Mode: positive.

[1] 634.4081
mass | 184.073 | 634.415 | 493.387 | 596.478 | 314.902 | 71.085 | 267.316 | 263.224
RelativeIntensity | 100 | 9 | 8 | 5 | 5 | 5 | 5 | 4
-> Tentative composition C32H61NO9P+. Eluted at 4.5 min. Energy setting: 30.
Peak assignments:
  71.085 C5H11+
  184.073 C5H15NO4P+
  493.387 C30H53O5+

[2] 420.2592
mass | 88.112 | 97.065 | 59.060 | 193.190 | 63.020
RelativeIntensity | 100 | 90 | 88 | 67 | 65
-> Tentative composition C20H38NO8+. A better scan would help confirm this. Some main peaks are unassigned, so the spectrum may be mixed. Eluted at 4.5 min. Energy setting: 30.

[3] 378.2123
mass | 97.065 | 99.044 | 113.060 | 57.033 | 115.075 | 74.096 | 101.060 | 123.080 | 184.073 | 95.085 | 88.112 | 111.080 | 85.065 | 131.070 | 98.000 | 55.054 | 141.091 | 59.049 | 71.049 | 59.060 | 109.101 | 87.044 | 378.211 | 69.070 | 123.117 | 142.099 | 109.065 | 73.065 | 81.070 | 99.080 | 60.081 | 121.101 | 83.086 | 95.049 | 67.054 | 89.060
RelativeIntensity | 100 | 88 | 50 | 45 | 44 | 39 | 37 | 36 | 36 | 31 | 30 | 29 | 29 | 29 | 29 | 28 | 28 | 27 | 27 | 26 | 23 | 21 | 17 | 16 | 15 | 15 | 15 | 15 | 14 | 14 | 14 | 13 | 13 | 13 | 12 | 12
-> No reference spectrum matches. Ranked ion formulas (unconfirmed): C17H32NO8+ (96% of fragment height). Under C17H32NO8+: fragments: 141.091 C8H13O2+, 131.070 C6H11O3+, 123.117 C9H15+, 123.080 C8H11O+, 121.101 C9H13+, 115.075 C6H11O2+, 113.060 C6H9O2+, 111.080 C7H11O+, 109.101 C8H13+, 109.065 C7H9O+, 101.060 C5H9O2+, 99.080 C6H11O+, 99.044 C5H7O2+, 97.065 C6H9O+, 95.085 C7H11+, 95.049 C6H7O+, 89.060 C4H9O2+, 87.044 C4H7O2+, 85.065 C5H9O+, 83.086 C6H11+, 81.070 C6H9+, 73.065 C4H9O+, 71.049 C4H7O+, 69.070 C5H9+, 67.054 C5H7+, 59.049 C3H7O+, 57.033 C3H5O+, 55.054 C4H7+. Eluted at 4.5 min. Energy setting: 30.

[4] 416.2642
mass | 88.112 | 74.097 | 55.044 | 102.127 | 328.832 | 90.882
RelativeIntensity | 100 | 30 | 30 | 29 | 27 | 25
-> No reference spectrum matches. Ranked ion formulas (unconfirmed): C21H38NO7+ (57% of fragment height). Fragments with one fitting formula: 102.127 C6H16N+, 88.112 C5H14N+, 74.097 C4H12N+. The spectrum may be mixed. Eluted at 4.5 min. Energy setting: 30.

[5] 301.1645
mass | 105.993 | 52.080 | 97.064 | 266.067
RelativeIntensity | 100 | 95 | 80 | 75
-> Tentative composition C15H25O6+. Another ion of the same compound would help confirm this. Some main peaks are unassigned, so the spectrum may be mixed. Eluted at 4.5 min. Energy setting: 30.

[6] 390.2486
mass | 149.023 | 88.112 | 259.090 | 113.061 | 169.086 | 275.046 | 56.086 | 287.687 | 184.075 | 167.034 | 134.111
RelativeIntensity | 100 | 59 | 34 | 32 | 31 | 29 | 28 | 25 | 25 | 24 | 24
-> Tentative composition C19H36NO7+. The call may need more than this one scan. Eluted at 4.5 min. Energy setting: 30.
Peak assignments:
  113.061 C6H9O2+
  149.023 C8H5O3+
  167.034 C8H7O4+
  169.086 C9H13O3+
  184.075 C12H10NO+

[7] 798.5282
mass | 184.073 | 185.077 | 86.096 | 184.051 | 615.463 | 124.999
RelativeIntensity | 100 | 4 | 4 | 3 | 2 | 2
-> Tentative composition C43H77NO10P+. Likely class: Glycerophospholipids. Eluted at 4.5 min. Energy setting: 30.
Peak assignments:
  184.073 C5H15NO4P+

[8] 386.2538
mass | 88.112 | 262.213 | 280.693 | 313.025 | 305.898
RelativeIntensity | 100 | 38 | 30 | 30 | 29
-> Tentative composition C20H36NO6+. A better scan would help confirm this. The spectrum may be mixed. Eluted at 4.5 min. Energy setting: 30.

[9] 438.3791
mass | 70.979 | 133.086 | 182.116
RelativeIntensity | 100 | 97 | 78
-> Ion formula C23H52NO6+; adduct and structure open. A better scan would help confirm this. The spectrum may be mixed. Eluted at 4.5 min. Energy setting: 30.

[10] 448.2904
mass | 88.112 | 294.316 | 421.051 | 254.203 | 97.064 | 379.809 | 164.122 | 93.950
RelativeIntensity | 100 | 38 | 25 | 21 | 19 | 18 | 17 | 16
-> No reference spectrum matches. Ranked ion formulas (unconfirmed): C22H42NO8+ (59% of fragment height). Under C22H42NO8+: main product ions: 97.064 C6H9O+, 88.112 C5H14N+. Eluted at 4.5 min. Energy setting: 30.

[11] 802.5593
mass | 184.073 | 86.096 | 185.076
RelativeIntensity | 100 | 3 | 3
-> Tentative composition C43H81NO10P+. Eluted at 4.5 min. Energy setting: 30.
Peak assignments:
  184.073 C5H15NO4P+

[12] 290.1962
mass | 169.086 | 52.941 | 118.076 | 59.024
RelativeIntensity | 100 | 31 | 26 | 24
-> Tentative composition C14H28NO5+. A better scan would help confirm this. Some main peaks are unassigned, so the spectrum may be mixed. The spectrum may be mixed. Eluted at 4.5 min. Energy setting: 30.

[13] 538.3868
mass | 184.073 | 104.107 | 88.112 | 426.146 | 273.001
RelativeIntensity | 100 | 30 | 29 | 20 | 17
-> C27H57NO7P+; most likely C27H56NO7P as [M+H]+. No structure assigned. The spectrum may be mixed. Eluted at 4.5 min. Energy setting: 30.
Peak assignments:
  88.112 C5H14N+
  104.107 C5H14NO+
  184.073 C5H15NO4P+

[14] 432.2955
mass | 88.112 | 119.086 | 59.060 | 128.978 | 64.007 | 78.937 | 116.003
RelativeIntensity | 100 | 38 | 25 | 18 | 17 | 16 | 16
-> Tentative composition C22H42NO7+. A better scan would help confirm this. The spectrum may be mixed. Eluted at 4.5 min. Energy setting: 30.
Peak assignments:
  88.112 C5H14N+
  119.086 C9H11+

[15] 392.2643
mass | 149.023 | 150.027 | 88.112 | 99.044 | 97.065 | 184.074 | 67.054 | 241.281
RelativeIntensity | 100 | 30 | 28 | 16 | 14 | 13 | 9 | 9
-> Tentative composition C19H38NO7+. The spectrum may be mixed. Eluted at 4.5 min. Energy setting: 30.
Peak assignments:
  67.054 C5H7+
  88.112 C5H14N+
  97.065 C6H9O+
  99.044 C5H7O2+
  149.023 C8H5O3+
  184.074 C9H12O4+•

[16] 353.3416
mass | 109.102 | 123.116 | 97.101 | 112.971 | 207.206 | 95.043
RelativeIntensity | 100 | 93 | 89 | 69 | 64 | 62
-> Tentative composition C23H45O2+. The spectrum may be mixed. Eluted at 4.5 min. Energy setting: 30.
Peak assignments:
  97.101 C7H13+
  109.102 C8H13+
  123.116 C9H15+

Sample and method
Sample origin: Caenorhabditis elegans
Instrument: Thermo Orbitrap ID-X Tribrid
Material: whole worms (day 1 adults)
Medium: NGM plates with OP50, 51 mM NaCl
Method: positive mode lipidomics, C18
Genotype: osm-8(dr170) mutant
Time: day 1 adult
Run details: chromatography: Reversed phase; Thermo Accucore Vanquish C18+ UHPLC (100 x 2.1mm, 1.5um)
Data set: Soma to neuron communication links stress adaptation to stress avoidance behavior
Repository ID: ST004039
